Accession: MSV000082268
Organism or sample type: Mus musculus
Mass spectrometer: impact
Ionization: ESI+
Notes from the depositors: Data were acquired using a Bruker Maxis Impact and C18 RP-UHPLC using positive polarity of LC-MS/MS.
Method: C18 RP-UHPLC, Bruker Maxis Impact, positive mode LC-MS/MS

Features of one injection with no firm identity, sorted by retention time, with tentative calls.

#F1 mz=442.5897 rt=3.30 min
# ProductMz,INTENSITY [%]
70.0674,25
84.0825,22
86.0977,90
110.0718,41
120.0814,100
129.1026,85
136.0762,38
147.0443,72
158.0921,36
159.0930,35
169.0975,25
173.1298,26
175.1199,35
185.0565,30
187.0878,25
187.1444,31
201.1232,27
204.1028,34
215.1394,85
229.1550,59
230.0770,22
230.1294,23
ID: Fragments with one fitting formula: 86.0977 C5H12N+. Possible markers: 86.0977 (leucine or isoleucine immonium).

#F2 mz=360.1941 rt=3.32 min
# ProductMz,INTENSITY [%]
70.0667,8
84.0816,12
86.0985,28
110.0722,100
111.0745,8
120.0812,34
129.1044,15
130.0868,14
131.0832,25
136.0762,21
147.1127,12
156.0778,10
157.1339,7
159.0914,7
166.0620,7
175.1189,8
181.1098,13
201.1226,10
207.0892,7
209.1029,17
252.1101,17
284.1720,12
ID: Fragments with one fitting formula: 147.1127 C6H15N2O2+, 84.0816 C5H10N+.

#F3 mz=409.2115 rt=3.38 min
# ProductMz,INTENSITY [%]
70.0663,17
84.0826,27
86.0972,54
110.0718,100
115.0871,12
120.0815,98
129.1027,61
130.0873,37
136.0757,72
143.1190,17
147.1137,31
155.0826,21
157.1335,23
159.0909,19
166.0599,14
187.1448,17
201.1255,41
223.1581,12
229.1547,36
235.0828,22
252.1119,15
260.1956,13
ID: Fragments with one fitting formula: 147.1137 C6H15N2O2+, 143.1190 C7H15N2O+, 130.0873 C6H12NO2+, 115.0871 C5H11N2O+, 110.0718 C5H8N3+, 86.0972 C5H12N+, 70.0663 C4H8N+. Possible markers: 110.0718 (histidine immonium), 70.0663 (proline immonium).

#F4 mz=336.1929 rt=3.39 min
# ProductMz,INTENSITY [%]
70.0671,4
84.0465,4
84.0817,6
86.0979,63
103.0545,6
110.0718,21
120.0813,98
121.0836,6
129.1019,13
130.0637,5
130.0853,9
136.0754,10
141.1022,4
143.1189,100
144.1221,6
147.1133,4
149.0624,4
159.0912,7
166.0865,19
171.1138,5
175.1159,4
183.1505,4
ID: Tentatively Gly-Leu-Phe, CC(C)CC(NC(=O)CN)C(=O)NC(Cc1ccccc1)C(=O)O or a related isomer (C17H25N3O4, [M+H]+).
Possible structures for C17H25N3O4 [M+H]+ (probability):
Gly-Leu-Phe, CC(C)CC(NC(=O)CN)C(=O)NC(Cc1ccccc1)C(=O)O: 0.20
Leu-Gly-Phe, CC(C)CC(N)C(=O)NCC(=O)NC(Cc1ccccc1)C(=O)O: 0.06
Gly-Ile-Phe, CCC(C)C(NC(=O)CN)C(=O)NC(Cc1ccccc1)C(=O)O: 0.06
Gly-Phe-Leu, CC(C)CC(NC(=O)C(Cc1ccccc1)NC(=O)CN)C(=O)O: 0.03
something else: 0.65
Assigned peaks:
84.0817 = C5H10N+
103.0545 = C8H7+
110.0718 = C5H8N3+
141.1022 = C7H13N2O+
143.1189 = C7H15N2O+
147.1133 = C6H15N2O2+
166.0865 = C9H12NO2+
171.1138 = C8H15N2O2+
183.1505 = C10H19N2O+

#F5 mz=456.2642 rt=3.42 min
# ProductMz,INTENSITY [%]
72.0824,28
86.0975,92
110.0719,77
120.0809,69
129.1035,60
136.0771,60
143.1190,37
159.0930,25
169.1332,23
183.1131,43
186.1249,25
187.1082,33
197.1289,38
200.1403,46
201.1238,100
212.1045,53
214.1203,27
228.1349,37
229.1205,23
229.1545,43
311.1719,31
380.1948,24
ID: Fragments with one fitting formula: 143.1190 C7H15N2O+, 86.0975 C5H12N+. Possible markers: 86.0975 (leucine or isoleucine immonium).

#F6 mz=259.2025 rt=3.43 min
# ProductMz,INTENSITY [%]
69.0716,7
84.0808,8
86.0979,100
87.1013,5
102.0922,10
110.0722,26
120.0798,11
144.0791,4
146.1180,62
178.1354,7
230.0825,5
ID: Ion formula C13H27N2O3+; adduct and structure open. A better scan would help confirm this.

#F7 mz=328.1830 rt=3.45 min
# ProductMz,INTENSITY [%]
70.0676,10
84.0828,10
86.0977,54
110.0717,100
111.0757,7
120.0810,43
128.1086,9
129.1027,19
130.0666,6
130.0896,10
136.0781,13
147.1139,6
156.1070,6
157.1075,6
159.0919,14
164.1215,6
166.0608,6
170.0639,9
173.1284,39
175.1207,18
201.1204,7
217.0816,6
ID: Fragments with one fitting formula: 159.0919 C10H11N2+, 130.0666 C9H8N+, 110.0717 C5H8N3+, 86.0977 C5H12N+. Possible markers: 110.0717 (histidine immonium), 86.0977 (leucine or isoleucine immonium).

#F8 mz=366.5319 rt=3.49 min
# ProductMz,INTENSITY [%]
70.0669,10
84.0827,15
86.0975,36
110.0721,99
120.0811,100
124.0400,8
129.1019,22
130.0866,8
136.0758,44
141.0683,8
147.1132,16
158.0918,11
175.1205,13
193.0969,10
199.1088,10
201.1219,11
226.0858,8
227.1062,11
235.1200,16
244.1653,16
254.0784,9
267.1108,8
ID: Fragments with one fitting formula: 147.1132 C6H15N2O2+, 124.0400 C6H6NO2+, 86.0975 C5H12N+. Possible markers: 86.0975 (leucine or isoleucine immonium).

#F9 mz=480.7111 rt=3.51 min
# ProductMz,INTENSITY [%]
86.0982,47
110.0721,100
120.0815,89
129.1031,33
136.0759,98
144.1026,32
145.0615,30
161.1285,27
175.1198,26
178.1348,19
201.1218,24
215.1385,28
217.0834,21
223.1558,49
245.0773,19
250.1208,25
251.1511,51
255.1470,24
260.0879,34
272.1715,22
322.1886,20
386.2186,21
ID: Fragments with one fitting formula: 145.0615 C5H9N2O3+.

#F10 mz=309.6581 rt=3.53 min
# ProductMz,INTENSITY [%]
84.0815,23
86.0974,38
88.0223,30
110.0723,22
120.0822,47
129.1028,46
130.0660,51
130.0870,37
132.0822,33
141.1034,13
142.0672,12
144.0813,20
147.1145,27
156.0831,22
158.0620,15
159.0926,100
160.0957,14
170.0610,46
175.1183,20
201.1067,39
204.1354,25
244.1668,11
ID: Fragments with one fitting formula: 86.0974 C5H12N+, 84.0815 C5H10N+. Possible markers: 86.0974 (leucine or isoleucine immonium), 84.0815 (lysine or pipecolate immonium).

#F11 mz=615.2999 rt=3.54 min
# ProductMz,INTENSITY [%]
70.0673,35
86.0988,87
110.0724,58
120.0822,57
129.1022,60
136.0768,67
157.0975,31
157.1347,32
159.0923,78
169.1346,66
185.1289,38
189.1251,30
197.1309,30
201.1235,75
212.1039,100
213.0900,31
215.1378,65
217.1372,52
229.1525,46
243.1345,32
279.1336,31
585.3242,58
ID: Fragments with one fitting formula: 169.1346 C9H17N2O+, 159.0923 C10H11N2+, 157.1347 C8H17N2O+. Possible markers: 159.0923 (tryptophan immonium).

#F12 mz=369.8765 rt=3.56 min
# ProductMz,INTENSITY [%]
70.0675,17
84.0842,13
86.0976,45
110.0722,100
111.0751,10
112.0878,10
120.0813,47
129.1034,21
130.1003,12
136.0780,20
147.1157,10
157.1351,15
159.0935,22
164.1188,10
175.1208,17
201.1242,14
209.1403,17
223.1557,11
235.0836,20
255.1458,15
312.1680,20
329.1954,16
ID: Fragments with one fitting formula: 164.1188 C9H14N3+, 157.1351 C8H17N2O+, 86.0976 C5H12N+. Possible markers: 86.0976 (leucine or isoleucine immonium).

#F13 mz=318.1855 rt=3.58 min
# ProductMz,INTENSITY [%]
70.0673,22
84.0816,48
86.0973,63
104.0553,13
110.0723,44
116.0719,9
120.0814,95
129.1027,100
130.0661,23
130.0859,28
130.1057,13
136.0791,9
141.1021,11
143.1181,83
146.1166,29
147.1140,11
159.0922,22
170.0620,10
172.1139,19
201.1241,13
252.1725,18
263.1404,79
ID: Fragments with one fitting formula: 172.1139 C12H14N+, 130.0661 C9H8N+, 116.0719 C5H10NO2+, 86.0973 C5H12N+, 84.0816 C5H10N+. Possible markers: 130.0661 (indole methylene), 86.0973 (leucine or isoleucine immonium), 84.0816 (lysine or pipecolate immonium). Ranked ion formulas (unconfirmed): C14H28N3O3S+ 0.32.

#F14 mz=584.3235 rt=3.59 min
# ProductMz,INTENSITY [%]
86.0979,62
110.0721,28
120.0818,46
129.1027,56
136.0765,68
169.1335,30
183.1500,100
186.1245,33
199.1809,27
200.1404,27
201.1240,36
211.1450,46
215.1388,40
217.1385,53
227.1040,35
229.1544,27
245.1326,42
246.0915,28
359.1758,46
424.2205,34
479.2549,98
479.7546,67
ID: Unknown.

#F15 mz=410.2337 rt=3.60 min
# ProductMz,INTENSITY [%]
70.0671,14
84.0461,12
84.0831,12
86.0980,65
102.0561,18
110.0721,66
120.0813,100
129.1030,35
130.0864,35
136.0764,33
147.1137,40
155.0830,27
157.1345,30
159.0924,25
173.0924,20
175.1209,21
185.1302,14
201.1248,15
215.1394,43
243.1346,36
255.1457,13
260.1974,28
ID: Fragments with one fitting formula: 173.0924 C7H13N2O3+, 159.0924 C10H11N2+, 157.1345 C8H17N2O+, 147.1137 C6H15N2O2+, 102.0561 C4H8NO2+. Possible markers: 159.0924 (tryptophan immonium).

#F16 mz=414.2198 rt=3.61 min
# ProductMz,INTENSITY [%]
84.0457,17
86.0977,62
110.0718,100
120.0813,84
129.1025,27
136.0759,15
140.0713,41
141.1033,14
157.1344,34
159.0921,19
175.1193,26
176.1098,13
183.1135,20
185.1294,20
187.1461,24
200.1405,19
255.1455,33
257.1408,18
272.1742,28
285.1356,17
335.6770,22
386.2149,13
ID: Fragments with one fitting formula: 159.0921 C10H11N2+, 157.1344 C8H17N2O+, 141.1033 C7H13N2O+, 86.0977 C5H12N+, 84.0457 C4H6NO+. Possible markers: 159.0921 (tryptophan immonium), 86.0977 (leucine or isoleucine immonium), 84.0457 (glutamate or glutamine fragment).

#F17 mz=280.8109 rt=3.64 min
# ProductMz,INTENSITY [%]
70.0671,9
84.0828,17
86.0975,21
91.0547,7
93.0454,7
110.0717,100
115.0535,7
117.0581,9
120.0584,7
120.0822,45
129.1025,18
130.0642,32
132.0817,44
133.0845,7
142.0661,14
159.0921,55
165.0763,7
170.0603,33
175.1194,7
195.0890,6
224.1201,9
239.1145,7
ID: Unassigned.

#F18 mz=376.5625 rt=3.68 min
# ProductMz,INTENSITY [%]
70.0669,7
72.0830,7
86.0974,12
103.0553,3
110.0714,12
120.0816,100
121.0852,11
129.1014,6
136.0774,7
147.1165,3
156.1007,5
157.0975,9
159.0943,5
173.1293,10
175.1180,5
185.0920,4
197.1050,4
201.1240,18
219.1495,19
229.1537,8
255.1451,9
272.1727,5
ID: Fragments with one fitting formula: 110.0714 C5H8N3+, 86.0974 C5H12N+.

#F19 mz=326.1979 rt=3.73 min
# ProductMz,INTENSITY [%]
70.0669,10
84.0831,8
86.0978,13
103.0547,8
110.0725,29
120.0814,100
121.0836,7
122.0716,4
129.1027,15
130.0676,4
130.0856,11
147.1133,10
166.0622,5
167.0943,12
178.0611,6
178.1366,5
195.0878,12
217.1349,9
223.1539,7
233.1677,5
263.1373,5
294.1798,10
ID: Fragments with one fitting formula: 103.0547 C8H7+.

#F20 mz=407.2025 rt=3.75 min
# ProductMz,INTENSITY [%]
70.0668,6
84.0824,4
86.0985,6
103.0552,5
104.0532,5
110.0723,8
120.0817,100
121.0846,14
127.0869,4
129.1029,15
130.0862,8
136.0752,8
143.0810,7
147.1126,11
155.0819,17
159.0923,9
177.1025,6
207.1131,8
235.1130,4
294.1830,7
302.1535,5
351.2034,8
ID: Fragments with one fitting formula: 159.0923 C10H11N2+, 103.0552 C8H7+.

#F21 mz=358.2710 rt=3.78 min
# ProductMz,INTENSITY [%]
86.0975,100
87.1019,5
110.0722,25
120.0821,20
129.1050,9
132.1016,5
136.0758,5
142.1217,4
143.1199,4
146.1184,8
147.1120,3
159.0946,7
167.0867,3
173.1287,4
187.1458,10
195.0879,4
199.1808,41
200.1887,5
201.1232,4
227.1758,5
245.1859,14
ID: Tentatively Leu-leu-leu, CC(C)CC(N)C(=O)NC(CC(C)C)C(=O)NC(CC(C)C)C(=O)O or a related isomer (C18H35N3O4, [M+H]+).
Possible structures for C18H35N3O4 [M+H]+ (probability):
Leu-leu-leu, CC(C)CC(N)C(=O)NC(CC(C)C)C(=O)NC(CC(C)C)C(=O)O: 0.20
Ile-Ile-Ile, CCC(C)C(N)C(=O)NC(C(=O)NC(C(=O)O)C(C)CC)C(C)CC: 0.05
something else: 0.75
Assigned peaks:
86.0975 = C5H12N+
110.0722 = C5H8N3+
132.1016 = C6H14NO2+
146.1184 = C7H16NO2+
187.1458 = C9H19N2O2+
199.1808 = C11H23N2O+
227.1758 = C12H23N2O2+
245.1859 = C12H25N2O3+

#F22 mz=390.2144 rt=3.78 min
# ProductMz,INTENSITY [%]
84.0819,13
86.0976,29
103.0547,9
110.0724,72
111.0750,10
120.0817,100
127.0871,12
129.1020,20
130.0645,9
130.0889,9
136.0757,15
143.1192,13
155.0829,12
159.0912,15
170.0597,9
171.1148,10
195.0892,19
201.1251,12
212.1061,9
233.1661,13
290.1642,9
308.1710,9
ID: Fragments with one fitting formula: 143.1192 C7H15N2O+, 103.0547 C8H7+, 86.0976 C5H12N+, 84.0819 C5H10N+. Possible markers: 86.0976 (leucine or isoleucine immonium). Ranked ion formulas (unconfirmed): C19H28N5O4+ 0.09.
